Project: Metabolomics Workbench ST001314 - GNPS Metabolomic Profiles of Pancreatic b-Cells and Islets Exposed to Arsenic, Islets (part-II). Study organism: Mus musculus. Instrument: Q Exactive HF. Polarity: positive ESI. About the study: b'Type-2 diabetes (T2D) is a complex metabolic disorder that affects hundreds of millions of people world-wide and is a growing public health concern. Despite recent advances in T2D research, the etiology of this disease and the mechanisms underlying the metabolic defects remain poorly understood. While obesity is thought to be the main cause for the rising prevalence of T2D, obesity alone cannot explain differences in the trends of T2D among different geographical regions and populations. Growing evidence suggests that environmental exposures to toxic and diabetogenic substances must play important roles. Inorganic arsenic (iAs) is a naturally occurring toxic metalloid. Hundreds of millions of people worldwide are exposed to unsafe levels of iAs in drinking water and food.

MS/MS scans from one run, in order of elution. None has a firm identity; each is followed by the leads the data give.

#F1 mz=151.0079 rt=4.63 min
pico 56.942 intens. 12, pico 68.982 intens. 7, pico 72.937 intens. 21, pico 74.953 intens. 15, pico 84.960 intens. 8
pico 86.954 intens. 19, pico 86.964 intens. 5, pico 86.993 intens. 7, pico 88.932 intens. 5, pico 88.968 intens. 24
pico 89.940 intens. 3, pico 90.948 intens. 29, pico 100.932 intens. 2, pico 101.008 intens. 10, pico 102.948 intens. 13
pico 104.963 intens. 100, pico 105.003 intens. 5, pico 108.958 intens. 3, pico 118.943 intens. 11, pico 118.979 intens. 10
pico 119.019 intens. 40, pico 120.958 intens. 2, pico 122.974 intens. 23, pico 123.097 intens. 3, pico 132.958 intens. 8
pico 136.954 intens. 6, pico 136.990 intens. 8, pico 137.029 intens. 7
Reads as inorganic or metal-containing ion. (p = 0.80)

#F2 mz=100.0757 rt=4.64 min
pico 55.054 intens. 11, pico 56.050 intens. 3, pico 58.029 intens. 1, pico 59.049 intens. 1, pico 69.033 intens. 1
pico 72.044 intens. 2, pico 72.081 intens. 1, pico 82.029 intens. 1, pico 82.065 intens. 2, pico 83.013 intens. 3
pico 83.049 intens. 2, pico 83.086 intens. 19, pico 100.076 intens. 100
Ion formula C5H10NO+; adduct and structure open.

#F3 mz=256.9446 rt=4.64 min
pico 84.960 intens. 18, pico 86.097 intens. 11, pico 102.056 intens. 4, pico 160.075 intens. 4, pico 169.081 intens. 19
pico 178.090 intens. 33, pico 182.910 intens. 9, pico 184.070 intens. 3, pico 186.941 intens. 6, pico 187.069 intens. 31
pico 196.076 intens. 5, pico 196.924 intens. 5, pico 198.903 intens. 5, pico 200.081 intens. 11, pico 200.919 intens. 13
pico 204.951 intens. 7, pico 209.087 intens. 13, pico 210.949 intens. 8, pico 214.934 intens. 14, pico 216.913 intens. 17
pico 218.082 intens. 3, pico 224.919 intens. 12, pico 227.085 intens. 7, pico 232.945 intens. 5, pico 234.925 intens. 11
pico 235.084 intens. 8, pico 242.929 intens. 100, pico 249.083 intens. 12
Reads as inorganic or metal-containing ion. A better scan would help confirm this. (p = 0.78)

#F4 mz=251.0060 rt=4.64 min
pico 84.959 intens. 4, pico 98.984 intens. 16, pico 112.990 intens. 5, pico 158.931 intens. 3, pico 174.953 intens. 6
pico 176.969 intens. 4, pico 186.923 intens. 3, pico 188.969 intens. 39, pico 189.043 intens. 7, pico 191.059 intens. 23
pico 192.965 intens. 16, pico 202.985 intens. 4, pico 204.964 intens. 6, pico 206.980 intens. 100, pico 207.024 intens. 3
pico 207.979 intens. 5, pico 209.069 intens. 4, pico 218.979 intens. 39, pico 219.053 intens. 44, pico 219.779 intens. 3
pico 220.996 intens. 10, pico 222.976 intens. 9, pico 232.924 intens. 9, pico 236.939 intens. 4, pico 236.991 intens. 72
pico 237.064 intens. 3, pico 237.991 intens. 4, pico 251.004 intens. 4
Reads as inorganic or metal-containing ion. A better scan would help confirm this. (p = 0.78)

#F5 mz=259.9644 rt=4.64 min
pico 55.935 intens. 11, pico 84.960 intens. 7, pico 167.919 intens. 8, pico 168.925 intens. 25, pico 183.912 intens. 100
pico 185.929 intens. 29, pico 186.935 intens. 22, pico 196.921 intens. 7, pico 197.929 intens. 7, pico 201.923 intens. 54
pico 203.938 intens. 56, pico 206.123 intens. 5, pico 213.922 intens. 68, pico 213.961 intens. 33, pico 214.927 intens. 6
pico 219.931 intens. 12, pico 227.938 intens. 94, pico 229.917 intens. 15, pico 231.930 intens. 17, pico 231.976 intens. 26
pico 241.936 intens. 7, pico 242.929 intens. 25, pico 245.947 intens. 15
Reads as inorganic or metal-containing ion. (p = 0.80)

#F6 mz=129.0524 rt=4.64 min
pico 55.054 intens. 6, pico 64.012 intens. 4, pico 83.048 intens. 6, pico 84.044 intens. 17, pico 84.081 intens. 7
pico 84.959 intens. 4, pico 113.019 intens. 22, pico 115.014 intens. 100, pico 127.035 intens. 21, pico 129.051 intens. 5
Likely magnesium adduct ion: MgC6H10Na+. (p = 0.62)

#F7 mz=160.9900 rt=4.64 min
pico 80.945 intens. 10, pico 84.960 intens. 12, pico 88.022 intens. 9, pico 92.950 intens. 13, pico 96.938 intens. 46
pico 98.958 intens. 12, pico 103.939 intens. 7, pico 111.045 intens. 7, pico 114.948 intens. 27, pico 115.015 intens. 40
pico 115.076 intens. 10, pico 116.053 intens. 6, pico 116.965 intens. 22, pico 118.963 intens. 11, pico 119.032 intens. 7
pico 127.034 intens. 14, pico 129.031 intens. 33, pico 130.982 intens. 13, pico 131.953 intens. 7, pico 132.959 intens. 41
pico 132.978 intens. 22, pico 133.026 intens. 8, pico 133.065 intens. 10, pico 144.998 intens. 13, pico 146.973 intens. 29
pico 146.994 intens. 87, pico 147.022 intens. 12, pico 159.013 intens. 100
Precursor loses C2H4 to 132.959, C2H6O to 114.948. No confident formula. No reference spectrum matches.

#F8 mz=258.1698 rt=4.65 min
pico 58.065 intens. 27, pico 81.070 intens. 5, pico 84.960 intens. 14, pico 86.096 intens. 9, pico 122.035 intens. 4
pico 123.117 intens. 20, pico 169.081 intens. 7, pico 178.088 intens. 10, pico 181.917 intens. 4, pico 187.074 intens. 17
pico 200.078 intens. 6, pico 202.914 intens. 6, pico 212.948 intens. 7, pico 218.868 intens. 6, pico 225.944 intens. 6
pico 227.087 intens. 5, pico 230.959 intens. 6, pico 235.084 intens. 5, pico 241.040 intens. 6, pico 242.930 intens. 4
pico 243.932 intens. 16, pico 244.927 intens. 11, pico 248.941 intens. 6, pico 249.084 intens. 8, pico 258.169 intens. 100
Ion formula C13H24NO4+; adduct and structure open. A better scan would help confirm this.
